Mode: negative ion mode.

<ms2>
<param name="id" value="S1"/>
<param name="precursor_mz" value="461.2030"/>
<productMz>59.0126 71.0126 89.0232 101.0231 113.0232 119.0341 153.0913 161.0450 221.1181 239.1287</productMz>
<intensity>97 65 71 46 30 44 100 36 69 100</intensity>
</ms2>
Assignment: Unassigned. Collision energy 27.5.

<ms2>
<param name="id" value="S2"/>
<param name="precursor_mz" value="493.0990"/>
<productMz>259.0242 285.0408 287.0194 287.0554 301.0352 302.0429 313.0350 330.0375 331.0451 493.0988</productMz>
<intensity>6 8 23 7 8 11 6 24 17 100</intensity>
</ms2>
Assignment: [M-H]- of C22H22O13; a weak lead is COc1cc(-c2oc3cc(O)c(O)c(O)c3c(=O)c2OC2OC(CO)C(O)C(O)C2O)ccc1O or something close to it. Class: Flavonoids. Estimated probability 0.52. Collision energy 27.5.
Peak formulas, by exact mass: 493.0988: C22H21O13- (precursor); 330.0375: C16H10O8-•; 313.0350: C16H9O7-; 302.0429: C15H10O7-•; 301.0352: C15H9O7-; 285.0408: C15H9O6-; 259.0242: C13H7O6-

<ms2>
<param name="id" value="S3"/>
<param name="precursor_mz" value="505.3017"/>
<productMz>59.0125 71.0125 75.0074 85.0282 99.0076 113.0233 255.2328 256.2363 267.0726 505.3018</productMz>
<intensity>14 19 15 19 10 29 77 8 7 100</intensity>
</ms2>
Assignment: Ion formula probably C25H45O10-. This spectrum alone may not be enough to confirm it. Collision energy 27.5.

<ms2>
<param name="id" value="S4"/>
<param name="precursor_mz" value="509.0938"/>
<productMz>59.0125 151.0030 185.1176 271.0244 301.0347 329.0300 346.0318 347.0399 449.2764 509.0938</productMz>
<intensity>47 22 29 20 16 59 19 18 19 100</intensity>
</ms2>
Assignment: Likely formula C22H22O14 ([M-H]-, ion C22H21O14-). Collision energy 27.5.

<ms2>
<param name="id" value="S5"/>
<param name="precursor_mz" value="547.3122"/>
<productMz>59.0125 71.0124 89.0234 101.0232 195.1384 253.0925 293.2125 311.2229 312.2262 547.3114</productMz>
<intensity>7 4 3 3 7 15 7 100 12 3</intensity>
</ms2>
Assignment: Likely formula C27H48O11 ([M-H]-, ion C27H47O11-). Estimated probability 0.84. Collision energy 27.5.
Peak formulas, by exact mass: 547.3114: C27H47O11- (precursor); 311.2229: C18H31O4-; 293.2125: C18H29O3-; 253.0925: C9H17O8-; 195.1384: C12H19O2-

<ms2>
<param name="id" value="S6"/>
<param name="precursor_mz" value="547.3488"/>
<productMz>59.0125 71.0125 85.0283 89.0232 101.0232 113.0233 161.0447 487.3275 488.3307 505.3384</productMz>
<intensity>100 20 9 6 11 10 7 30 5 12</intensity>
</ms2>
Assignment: Losses from the precursor: C2H2O to 505.3384, C2H4O2 to 487.3275. Collision energy 27.5.

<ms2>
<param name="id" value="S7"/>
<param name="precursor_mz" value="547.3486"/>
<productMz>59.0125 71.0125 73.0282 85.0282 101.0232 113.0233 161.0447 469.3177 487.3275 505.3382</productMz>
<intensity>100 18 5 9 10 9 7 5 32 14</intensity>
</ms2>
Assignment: Losses from the precursor: C2H2O to 505.3382, C2H4O2 to 487.3275. Collision energy 27.5.

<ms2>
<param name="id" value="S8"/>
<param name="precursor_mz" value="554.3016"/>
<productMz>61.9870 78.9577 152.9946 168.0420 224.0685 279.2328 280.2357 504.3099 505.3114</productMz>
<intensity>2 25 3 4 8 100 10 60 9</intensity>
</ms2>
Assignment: Probably LPC 18:2, C26H50NO7P, as [M+Cl]-. Estimated probability 0.71. Collision energy 27.5.
Peak formulas, by exact mass: 279.2328: C18H31O2-

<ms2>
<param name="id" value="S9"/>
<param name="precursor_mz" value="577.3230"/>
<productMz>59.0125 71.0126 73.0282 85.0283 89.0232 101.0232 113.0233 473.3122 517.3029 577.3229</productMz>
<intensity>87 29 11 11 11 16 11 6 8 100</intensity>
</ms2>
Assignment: Tentative formulas, best first: C29H45N4O8- (score 0.15, explains 100%). Collision energy 27.5.

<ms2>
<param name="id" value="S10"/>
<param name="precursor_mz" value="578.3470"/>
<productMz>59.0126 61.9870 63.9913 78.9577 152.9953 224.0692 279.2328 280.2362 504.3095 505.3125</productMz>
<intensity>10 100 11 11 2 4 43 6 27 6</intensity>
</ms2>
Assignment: Ion formula probably C28H53NO9P-. Collision energy 27.5.

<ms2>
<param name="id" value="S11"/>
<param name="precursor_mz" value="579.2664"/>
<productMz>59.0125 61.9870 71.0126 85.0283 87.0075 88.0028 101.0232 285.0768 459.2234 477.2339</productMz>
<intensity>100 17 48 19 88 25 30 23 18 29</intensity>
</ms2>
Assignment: Tentative formulas, best first: C27H39N4O10- (score 0.08, explains 86%). Collision energy 27.5.

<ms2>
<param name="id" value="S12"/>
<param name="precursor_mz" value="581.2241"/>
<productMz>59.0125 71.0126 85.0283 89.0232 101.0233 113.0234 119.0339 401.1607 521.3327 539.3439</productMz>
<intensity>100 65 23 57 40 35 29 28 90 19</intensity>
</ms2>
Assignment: Ion formula probably C28H37O13-. This spectrum alone may not be enough to confirm it. Collision energy 27.5.

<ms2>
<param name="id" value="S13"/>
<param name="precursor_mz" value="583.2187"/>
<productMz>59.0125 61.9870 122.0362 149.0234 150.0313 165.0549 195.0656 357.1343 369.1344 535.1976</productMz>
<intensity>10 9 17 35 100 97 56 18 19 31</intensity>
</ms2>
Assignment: Small ions: 150.0313 C6H4N3O2-, 122.0362 C5H4N3O-. Collision energy 27.5.

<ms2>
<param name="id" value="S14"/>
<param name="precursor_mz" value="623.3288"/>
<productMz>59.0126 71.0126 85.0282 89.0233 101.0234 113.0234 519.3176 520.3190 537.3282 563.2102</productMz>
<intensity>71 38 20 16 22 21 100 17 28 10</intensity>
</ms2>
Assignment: Losses from the precursor: C3H2O3 to 537.3282. Tentative formulas, best first: C30H47N4O10- (score 0.12, explains 84%). Collision energy 27.5.

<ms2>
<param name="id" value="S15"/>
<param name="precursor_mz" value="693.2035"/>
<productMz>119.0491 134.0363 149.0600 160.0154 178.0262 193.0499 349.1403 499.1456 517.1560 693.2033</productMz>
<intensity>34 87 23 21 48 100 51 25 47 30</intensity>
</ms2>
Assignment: Ion formula C32H37O17-; adduct and structure open. Collision energy 27.5.

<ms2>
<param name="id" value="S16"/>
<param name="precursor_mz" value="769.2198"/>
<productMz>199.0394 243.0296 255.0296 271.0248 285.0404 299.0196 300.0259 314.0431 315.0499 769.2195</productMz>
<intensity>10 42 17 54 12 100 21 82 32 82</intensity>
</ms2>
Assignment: [M-H]- of C34H42O20; a weak lead is COc1cc(-c2oc3cc(O)cc(O)c3c(=O)c2OC2OC(COC3OC(C)C(O)C(O)C3O)C(OC3OC(C)C(O)C(O)C3O)C(O)C2O)ccc1O or something close to it. Class: Flavonoids. Estimated probability 0.52. Collision energy 27.5.
Peak formulas, by exact mass: 769.2195: C34H41O20- (precursor); 314.0431: C16H10O7-•; 285.0404: C15H9O6-; 243.0296: C13H7O5-; 199.0394: C12H7O3-
Structure candidates for C34H42O20 [M-H]-, most likely first: Typhaneoside, COc1cc(-c2oc3cc(O)cc(O)c3c(=O)c2OC2OC(COC3OC(C)C(O)C(O)C3O)C(O)C(O)C2OC2OC(C)C(O)C(O)C2O)ccc1O, p=30%; COc1cc(-c2oc3cc(O)cc(O)c3c(=O)c2OC2OC(COC3OC(C)C(O)C(O)C3OC3OC(C)C(O)C(O)C3O)C(O)C(O)C2O)ccc1O, p=8%; COc1cc(-c2c(OC3OC(COC4OC(C)C(O)C(O)C4O)C(O)C(O)C3OC3OC(C)C(O)C(O)C3O)oc3c(O)cc(O)cc3c2=O)ccc1O, p=8%; COc1cc(-c2oc3cc(O)cc(O)c3c(=O)c2OC2OC(COC3OC(C)C(O)C(O)C3O)C(OC3OC(C)C(O)C(O)C3O)C(O)C2O)ccc1O, p=6%; COc1cc(-c2oc3cc(O)cc(O)c3c(=O)c2OC2(C3OC(C)C(O)C(O)C3O)OC(COC3OC(C)C(O)C(O)C3O)C(O)C(O)C2O)ccc1O, p=6%; something else, p=42%

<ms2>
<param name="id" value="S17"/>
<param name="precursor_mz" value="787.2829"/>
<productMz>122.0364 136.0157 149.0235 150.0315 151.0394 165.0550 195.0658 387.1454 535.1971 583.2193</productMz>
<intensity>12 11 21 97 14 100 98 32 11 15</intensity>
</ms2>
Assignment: Small ions: 150.0315 C6H4N3O2-, 122.0364 C5H4N3O-. Collision energy 27.5.

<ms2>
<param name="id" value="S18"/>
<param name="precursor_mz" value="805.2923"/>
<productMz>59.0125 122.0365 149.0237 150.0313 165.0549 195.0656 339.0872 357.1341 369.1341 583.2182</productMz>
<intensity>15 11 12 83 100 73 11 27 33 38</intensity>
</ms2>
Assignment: Small ions: 150.0313 C6H4N3O2-, 122.0365 C5H4N3O-. Collision energy 27.5.

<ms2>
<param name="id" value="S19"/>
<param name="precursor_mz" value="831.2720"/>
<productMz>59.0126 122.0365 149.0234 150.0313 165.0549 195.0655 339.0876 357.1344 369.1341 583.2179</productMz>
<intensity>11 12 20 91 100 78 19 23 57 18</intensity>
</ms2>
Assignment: Small ions: 150.0313 C6H4N3O2-, 122.0365 C5H4N3O-. Collision energy 27.5.

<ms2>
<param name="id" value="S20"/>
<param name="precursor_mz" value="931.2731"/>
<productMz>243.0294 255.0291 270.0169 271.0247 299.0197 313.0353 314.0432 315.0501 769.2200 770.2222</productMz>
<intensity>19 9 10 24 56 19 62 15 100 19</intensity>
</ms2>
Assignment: [M-H]- of C40H52O25; a weak lead is COc1cc(-c2oc3cc(OC4OC(CO)C(O)C(O)C4O)cc(O)c3c(=O)c2OC2OC(COC3OC(C)C(O)C(O)C3O)C(O)C(O)C2OC2OC(C)C(O)C(O)C2O)ccc1O or something close to it. Class: Flavonoids. Estimated probability 0.53. Collision energy 27.5.
Peak formulas, by exact mass: 769.2200: C34H41O20-; 314.0432: C16H10O7-•; 313.0353: C16H9O7-; 243.0294: C13H7O5-
Structure candidates for C40H52O25 [M-H]-, most likely first: COc1cc(-c2oc3cc(OC4OC(CO)C(O)C(O)C4O)cc(O)c3c(=O)c2OC2OC(COC3OC(C)C(O)C(O)C3O)C(O)C(O)C2OC2OC(C)C(O)C(O)C2O)ccc1O, p=12%; COc1cc(-c2oc3cc(O)cc(O)c3c(=O)c2OC2OC(COC3OC(C)C(O)C(O)C3O)C(O)C(O)C2OC2OC(C)C(O)C(O)C2O)ccc1OC1OC(CO)C(O)C(O)C1O (in silico), p=5%; something else, p=83%

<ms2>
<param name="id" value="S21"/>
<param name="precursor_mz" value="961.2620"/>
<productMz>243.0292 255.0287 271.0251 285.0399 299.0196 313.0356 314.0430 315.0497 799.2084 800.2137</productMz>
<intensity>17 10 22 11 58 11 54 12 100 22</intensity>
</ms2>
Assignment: [M-H]- of C44H50O24; a weak lead is COc1cc(C=CC(=O)OCC2OC(OC3C(Oc4c(-c5ccc(O)c(OC)c5)oc5cc(O)cc(O)c5c4=O)OC(COC4OC(C)C(O)C(O)C4O)C(O)C3O)C(O)C(O)C2O)ccc1O or something close to it. Class: Flavonoids. Estimated probability 0.52. Collision energy 27.5.
Peak formulas, by exact mass: 799.2084: C38H39O19-; 314.0430: C16H10O7-•; 313.0356: C16H9O7-; 285.0399: C15H9O6-
Structure candidates for C44H50O24 [M-H]-, most likely first: COc1cc(C=CC(=O)OCC2OC(OC3C(Oc4c(-c5ccc(O)c(OC)c5)oc5cc(O)cc(O)c5c4=O)OC(COC4OC(C)C(O)C(O)C4O)C(O)C3O)C(O)C(O)C2O)ccc1O, p=16%; COc1cc(-c2oc3cc(O)cc(O)c3c(=O)c2OC2OC(COC(=O)C=Cc3ccc(OC4OC(CO)C(O)C(O)C4O)c(OC)c3)C(O)C(O)C2OC2OC(C)C(O)C(O)C2O)ccc1O (in silico), p=3%; something else, p=81%

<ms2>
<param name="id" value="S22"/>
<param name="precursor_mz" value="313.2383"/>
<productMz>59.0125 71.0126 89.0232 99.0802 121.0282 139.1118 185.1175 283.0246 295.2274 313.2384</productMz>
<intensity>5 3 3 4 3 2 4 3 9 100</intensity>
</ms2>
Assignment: Ion formula C18H33O4-; adduct and structure open. Collision energy 27.5.

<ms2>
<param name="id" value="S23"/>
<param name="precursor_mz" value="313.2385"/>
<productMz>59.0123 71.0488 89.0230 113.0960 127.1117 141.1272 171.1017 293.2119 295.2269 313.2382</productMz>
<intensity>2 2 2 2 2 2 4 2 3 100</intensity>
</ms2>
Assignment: Ion formula probably C18H33O4-. This spectrum alone may not be enough to confirm it. Collision energy 27.5.

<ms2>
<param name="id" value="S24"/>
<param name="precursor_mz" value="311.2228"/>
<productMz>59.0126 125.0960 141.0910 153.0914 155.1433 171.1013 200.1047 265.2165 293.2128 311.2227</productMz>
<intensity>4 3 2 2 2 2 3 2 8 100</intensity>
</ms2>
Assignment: Ion formula probably C18H31O4-. This spectrum alone may not be enough to confirm it. Collision energy 27.5.

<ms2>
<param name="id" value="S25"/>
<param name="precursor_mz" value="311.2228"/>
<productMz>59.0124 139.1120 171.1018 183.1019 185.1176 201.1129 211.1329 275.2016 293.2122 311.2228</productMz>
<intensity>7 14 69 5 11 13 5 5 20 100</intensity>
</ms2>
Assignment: Ion formula probably C18H31O4-. This spectrum alone may not be enough to confirm it. Collision energy 27.5.

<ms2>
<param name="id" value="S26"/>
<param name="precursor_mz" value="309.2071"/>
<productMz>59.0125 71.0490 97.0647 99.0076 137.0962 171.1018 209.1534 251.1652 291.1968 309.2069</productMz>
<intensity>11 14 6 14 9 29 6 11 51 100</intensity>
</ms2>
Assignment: Ion formula C18H29O4-; adduct and structure open. Collision energy 27.5.

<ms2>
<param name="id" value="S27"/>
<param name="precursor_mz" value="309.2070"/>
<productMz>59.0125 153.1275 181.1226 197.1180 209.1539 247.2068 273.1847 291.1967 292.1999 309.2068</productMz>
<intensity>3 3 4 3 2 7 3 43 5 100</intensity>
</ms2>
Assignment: Ion formula probably C18H29O4-. This spectrum alone may not be enough to confirm it. Estimated probability 0.70. Collision energy 27.5.
Peak formulas, by exact mass: 309.2068: C18H29O4- (precursor); 291.1967: C18H27O3- (loss of H2O); 247.2068: C17H27O- (loss of CH2O3); 197.1180: C11H17O3-

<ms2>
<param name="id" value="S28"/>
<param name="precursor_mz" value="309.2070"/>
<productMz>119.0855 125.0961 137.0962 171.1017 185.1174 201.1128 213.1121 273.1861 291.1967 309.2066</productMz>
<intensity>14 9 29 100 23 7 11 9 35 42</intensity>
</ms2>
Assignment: Ion formula probably C18H29O4-. This spectrum alone may not be enough to confirm it. Collision energy 27.5.

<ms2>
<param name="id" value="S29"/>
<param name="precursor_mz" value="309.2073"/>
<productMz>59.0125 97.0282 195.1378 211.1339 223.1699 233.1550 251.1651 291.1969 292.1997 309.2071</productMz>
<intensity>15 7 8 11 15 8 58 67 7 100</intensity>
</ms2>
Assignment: Ion formula probably C18H29O4-. This spectrum alone may not be enough to confirm it. Estimated probability 0.56. Collision energy 27.5.
Peak formulas, by exact mass: 309.2071: C18H29O4- (precursor); 291.1969: C18H27O3- (loss of H2O); 251.1651: C15H23O3- (loss of C3H6O); 233.1550: C15H21O2- (loss of C3H8O2); 223.1699: C14H23O2- (loss of C4H6O2); 211.1339: C12H19O3- (loss of C6H10O)

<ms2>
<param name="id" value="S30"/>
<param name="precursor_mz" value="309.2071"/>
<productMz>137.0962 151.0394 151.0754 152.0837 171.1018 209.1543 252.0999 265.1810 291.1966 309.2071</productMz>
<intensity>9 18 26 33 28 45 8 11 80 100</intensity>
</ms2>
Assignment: Ion formula probably C18H29O4-. This spectrum alone may not be enough to confirm it. Estimated probability 0.69. Collision energy 27.5.
Peak formulas, by exact mass: 309.2071: C18H29O4- (precursor); 291.1966: C18H27O3- (loss of H2O); 265.1810: C16H25O3- (loss of C2H4O); 209.1543: C13H21O2-; 152.0837: C9H12O2-•; 151.0394: C8H7O3-

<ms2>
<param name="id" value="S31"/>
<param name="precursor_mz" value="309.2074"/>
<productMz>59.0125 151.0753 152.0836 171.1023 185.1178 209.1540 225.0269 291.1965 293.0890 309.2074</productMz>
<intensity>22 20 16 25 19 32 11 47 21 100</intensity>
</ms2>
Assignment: Ion formula C18H29O4-; adduct and structure open. Collision energy 27.5.

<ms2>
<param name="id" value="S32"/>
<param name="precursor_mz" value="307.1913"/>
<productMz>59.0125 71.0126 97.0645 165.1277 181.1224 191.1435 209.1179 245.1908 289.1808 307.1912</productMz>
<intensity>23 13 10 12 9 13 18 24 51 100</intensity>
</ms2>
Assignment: Ion formula probably C18H27O4-. This spectrum alone may not be enough to confirm it. Estimated probability 0.63. Collision energy 27.5.
Peak formulas, by exact mass: 307.1912: C18H27O4- (precursor); 289.1808: C18H25O3- (loss of H2O); 245.1908: C17H25O- (loss of CH2O3); 209.1179: C12H17O3- (loss of C6H10O); 191.1435: C13H19O-

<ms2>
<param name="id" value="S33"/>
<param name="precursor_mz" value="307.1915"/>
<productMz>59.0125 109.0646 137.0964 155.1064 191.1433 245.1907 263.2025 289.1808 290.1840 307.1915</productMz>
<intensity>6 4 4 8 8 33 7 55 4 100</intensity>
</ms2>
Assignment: Losses from the precursor: H2O to 289.1808, CO2 to 263.2025. Tentative formulas, best first: C18H27O4- (score 0.97, explains 39%). If C18H27O4-: assigned ions: 289.1808 C18H25O3-, 263.2025 C17H27O2-, 245.1907 C17H25O-, 137.0964 C9H13O-. Collision energy 27.5.

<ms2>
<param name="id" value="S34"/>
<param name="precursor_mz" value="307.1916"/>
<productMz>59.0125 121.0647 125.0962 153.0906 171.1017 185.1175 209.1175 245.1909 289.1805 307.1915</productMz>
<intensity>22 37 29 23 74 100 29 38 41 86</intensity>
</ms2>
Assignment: Losses from the precursor: H2O to 289.1805. Collision energy 27.5.

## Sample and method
Organism listed for the study: Opuntia dillenii
Acquired on: Q Exactive
Dataset: Reference metabolome of Opuntia dillenii, several tissues, redundant spectra removed
